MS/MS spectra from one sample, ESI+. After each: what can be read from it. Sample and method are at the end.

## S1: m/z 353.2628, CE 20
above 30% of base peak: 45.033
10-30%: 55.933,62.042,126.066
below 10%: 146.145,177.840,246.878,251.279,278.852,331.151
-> Small ions: 126.066 C5H8N3O+, 45.033 C2H5O+. Ranked ion formulas (unconfirmed): C17H33N6O2+ (42% of fragment height). tR 1358 s.

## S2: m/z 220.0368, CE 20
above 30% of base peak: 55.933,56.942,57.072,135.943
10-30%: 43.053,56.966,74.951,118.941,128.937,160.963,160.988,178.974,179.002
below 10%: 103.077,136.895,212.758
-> Reads as inorganic or metal-containing ion. Estimated probability 0.65. tR 1358 s.

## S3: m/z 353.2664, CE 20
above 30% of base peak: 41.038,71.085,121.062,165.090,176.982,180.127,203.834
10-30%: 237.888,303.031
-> Tentative composition C21H37O4+. Another ion of the same compound would help confirm this. Much of the strong signal is not assigned to this ion. tR 1358 s.

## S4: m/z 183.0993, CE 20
above 30% of base peak: 45.033 [C2H5O+]
10-30%: 44.942,64.970,81.037,180.846
-> Tentative composition C10H15O3+. Possibly formed in the source. Estimated probability 0.70. tR 1358 s.

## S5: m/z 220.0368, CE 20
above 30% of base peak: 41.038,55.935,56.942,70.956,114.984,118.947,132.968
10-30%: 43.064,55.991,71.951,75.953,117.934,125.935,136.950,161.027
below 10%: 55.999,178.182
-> Reads as inorganic or metal-containing ion. Estimated probability 0.65. tR 1359 s.

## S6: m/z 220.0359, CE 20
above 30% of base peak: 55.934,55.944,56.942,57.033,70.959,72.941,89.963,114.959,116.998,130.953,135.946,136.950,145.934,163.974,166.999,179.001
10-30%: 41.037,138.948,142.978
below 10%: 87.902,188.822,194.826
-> Reads as inorganic or metal-containing ion. Estimated probability 0.65. tR 1359 s.

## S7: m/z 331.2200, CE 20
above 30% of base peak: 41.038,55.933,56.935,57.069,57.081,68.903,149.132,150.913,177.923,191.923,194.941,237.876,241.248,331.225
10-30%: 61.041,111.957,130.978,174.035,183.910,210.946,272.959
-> Small ions: 149.132 C11H17+, 41.038 C3H5+. tR 1359 s.

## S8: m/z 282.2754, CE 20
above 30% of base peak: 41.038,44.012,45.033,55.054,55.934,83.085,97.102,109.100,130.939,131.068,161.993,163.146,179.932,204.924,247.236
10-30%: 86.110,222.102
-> Tentative composition C18H36NO+. This scan alone may not settle the call. tR 1359 s.

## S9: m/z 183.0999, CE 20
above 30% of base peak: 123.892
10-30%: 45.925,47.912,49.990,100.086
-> Tentative composition C10H15O3+. Possibly formed in the source. Much of the strong signal is not assigned to this ion. tR 1360 s.

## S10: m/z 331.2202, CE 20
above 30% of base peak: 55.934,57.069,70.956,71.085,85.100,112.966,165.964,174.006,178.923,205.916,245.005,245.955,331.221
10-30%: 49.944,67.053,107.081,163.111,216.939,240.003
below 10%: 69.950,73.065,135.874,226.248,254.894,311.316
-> Small ions: 71.085 C5H11+. tR 1360 s.

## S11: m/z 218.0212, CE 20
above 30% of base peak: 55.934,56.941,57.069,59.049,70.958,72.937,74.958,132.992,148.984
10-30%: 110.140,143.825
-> Reads as inorganic or metal-containing ion. Estimated probability 0.65. tR 1360 s.

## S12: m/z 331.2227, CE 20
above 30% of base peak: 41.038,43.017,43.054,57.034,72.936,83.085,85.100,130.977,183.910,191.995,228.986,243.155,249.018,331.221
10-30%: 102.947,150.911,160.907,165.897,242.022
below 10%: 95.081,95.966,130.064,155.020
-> Small ions: 130.064 C9H8N+, 85.100 C6H13+, 83.085 C6H11+, 57.034 C3H5O+, 43.054 C3H7+, 43.017 C2H3O+, 41.038 C3H5+. tR 1360 s.

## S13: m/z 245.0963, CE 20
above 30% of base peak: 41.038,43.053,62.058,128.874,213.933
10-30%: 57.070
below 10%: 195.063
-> Small ions: 57.070 C4H9+, 41.038 C3H5+. tR 1361 s.

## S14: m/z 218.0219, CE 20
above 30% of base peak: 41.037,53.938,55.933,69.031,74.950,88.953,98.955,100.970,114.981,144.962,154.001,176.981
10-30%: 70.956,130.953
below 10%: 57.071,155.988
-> Reads as inorganic or metal-containing ion. Estimated probability 0.65. tR 1362 s.

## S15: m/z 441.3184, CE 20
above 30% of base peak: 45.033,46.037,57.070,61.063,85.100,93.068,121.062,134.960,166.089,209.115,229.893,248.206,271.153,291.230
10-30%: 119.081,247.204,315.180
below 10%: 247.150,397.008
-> Small ions: 85.100 C6H13+, 57.070 C4H9+, 45.033 C2H5O+. tR 1362 s.

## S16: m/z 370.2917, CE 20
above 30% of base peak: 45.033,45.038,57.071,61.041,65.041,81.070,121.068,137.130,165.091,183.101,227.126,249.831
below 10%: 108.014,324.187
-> Composition C21H40NO4+; not identified further. tR 1362 s.

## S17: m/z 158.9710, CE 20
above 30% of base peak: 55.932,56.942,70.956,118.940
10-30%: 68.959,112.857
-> Reads as inorganic or metal-containing ion. Estimated probability 0.80. tR 1362 s.

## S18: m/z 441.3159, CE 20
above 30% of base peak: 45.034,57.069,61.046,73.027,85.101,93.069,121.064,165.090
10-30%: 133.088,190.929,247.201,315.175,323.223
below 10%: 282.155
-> Small ions: 165.090 C10H13O2+, 121.064 C8H9O+, 93.069 C7H9+, 85.101 C6H13+. tR 1362 s.

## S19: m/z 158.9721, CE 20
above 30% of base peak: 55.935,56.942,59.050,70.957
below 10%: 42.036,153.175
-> Reads as inorganic or metal-containing ion. Estimated probability 0.80. tR 1362 s.

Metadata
Organism or sample type: Homo sapiens
Instrument: Bruker TIMS tof MS
Preparation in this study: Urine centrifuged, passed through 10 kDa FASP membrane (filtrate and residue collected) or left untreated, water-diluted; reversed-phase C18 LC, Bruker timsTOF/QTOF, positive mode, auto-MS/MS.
Material: urine
Extract: FASP residue (concentrate)
Sample metadata: chromatography: Reversed phase; Bruker Intensity Solo 1.8 C18-2 (2.1 × 100 mm 1.8 μm 90 Å)
Data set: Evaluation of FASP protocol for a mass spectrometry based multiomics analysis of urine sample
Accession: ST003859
